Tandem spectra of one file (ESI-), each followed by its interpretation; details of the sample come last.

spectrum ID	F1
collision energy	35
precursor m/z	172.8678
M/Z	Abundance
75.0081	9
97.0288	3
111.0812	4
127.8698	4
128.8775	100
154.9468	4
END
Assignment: Likely inorganic or metal-containing ion. A better scan would help confirm this. Eluted at 0.3 min.

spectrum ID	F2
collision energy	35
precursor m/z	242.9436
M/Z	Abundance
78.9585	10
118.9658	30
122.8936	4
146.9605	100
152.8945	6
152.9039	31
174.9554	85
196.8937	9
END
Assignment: Likely inorganic or metal-containing ion. Eluted at 0.3 min.

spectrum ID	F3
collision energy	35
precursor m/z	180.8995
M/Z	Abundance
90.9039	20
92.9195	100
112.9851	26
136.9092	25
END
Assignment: Likely inorganic or metal-containing ion. Eluted at 0.3 min.

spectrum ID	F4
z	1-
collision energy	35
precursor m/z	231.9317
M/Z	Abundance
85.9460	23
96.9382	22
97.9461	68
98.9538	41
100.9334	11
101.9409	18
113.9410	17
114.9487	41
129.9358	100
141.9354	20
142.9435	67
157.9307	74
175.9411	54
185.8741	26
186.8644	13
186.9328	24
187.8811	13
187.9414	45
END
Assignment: Likely inorganic or metal-containing ion. Eluted at 0.3 min.

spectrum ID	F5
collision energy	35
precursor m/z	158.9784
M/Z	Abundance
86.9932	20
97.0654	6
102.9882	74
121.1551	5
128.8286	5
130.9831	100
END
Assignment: Likely magnesium adduct ion: MgC3H3O6-. Eluted at 0.3 min.

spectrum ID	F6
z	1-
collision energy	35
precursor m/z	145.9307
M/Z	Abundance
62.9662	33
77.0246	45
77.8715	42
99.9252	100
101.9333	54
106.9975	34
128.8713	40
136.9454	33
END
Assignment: Likely inorganic or metal-containing ion. Eluted at 0.3 min.

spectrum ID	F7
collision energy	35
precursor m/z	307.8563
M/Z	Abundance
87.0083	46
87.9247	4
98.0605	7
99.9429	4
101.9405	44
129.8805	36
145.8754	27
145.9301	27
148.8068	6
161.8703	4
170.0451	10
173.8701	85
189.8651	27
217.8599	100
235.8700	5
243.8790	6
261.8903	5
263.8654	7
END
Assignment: Likely inorganic or metal-containing ion. Eluted at 0.2 min.

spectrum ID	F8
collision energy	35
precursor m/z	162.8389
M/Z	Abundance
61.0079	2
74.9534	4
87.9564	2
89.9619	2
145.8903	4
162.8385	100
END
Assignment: Likely inorganic or metal-containing ion. Eluted at 0.3 min.

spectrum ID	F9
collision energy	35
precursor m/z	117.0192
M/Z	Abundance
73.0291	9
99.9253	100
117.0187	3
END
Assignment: Likely formula C4H6O4 ([M-H]-, ion C4H5O4-). The spectrum may be mixed. Eluted at 0.3 min.

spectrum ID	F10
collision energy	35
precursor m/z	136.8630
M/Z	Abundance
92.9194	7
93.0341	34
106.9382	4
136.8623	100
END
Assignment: Likely inorganic or metal-containing ion. A better scan would help confirm this. The spectrum may be mixed. Eluted at 0.2 min.

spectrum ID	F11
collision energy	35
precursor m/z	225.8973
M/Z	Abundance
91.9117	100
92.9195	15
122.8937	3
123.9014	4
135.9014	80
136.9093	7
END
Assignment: Likely inorganic or metal-containing ion. Eluted at 0.3 min.

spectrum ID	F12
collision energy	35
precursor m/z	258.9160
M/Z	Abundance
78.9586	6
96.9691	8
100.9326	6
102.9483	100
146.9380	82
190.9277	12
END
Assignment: Likely inorganic or metal-containing ion. Eluted at 0.3 min.

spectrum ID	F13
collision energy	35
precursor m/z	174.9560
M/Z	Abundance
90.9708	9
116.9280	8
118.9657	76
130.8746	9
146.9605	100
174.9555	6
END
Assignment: Likely calcium adduct ion: CaC3H3O6-. Eluted at 0.3 min.

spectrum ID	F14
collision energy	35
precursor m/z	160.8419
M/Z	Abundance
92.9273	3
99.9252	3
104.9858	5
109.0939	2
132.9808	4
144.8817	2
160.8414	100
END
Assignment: Likely inorganic or metal-containing ion. A better scan would help confirm this. Eluted at 0.3 min.

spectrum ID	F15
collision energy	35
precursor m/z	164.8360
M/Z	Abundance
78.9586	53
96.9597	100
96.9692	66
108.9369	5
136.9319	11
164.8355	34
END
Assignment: Likely inorganic or metal-containing ion. The spectrum may be mixed. Eluted at 0.3 min.

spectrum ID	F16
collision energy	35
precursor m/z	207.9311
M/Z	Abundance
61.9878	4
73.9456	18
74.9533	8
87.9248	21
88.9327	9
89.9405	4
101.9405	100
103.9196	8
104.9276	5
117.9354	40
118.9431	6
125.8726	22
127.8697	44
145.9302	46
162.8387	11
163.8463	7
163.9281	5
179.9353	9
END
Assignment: Likely inorganic or metal-containing ion. Eluted at 0.3 min.

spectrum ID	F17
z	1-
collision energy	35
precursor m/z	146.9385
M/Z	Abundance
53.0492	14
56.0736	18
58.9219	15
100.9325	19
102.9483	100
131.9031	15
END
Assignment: Likely inorganic or metal-containing ion. A better scan would help confirm this. The spectrum may be mixed. Eluted at 0.3 min.

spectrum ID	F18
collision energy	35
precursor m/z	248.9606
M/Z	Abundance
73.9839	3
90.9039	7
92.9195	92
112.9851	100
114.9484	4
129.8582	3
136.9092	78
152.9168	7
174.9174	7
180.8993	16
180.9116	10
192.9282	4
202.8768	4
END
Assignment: Likely inorganic or metal-containing ion. A better scan would help confirm this. Eluted at 0.3 min.

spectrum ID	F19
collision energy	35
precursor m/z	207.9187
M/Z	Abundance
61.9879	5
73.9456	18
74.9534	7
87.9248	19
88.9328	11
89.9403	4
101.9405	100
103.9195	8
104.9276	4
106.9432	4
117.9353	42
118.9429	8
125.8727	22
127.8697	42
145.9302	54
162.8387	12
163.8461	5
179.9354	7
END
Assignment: Likely inorganic or metal-containing ion. The spectrum may be mixed. Eluted at 0.3 min.

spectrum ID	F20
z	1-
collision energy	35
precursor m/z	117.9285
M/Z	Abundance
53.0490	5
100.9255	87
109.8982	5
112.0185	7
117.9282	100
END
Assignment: Likely inorganic or metal-containing ion. Eluted at 0.3 min.

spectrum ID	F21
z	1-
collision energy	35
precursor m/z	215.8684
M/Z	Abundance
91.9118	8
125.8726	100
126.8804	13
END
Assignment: Likely inorganic or metal-containing ion. Eluted at 0.3 min.

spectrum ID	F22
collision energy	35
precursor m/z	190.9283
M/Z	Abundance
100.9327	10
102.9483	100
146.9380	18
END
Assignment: Likely inorganic or metal-containing ion. Eluted at 0.3 min.

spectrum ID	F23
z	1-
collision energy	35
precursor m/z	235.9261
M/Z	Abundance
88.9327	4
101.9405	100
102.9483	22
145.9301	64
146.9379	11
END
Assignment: Likely inorganic or metal-containing ion. Eluted at 0.3 min.

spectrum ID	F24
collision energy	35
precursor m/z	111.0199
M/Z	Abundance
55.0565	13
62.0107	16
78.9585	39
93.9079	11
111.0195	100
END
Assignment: Best ion formula, uncertain: C4H3N2O2-. Eluted at 0.3 min.

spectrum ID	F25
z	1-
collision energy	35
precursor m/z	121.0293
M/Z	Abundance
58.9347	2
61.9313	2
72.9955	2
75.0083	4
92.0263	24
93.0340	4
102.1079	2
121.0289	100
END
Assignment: Likely formula C7H6O2 ([M-H]-, ion C7H5O2-). A better scan would help confirm this. Eluted at 0.3 min.
Candidates for C7H6O2 [M-H]-, with the chance of each: 4-hydroxybenzaldehyde, O=Cc1ccc(O)cc1 29% | 2-Hydroxybenzaldehyde, O=Cc1ccccc1O 11% | 3-Hydroxybenzaldehyde, O=Cc1cccc(O)c1 4% | none of these 56%
Fragment ions: 121.0289 C7H5O2- precursor | 93.0340 C6H5O- (CO lost) | 92.0263 C6H4O-•

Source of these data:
Organism or sample type: Homo sapiens
Mass spectrometer: Thermo Fusion Tribrid Orbitrap
Material: colon biopsy
Clinical group: non-IBD control
Treatment: none (non-IBD control)
This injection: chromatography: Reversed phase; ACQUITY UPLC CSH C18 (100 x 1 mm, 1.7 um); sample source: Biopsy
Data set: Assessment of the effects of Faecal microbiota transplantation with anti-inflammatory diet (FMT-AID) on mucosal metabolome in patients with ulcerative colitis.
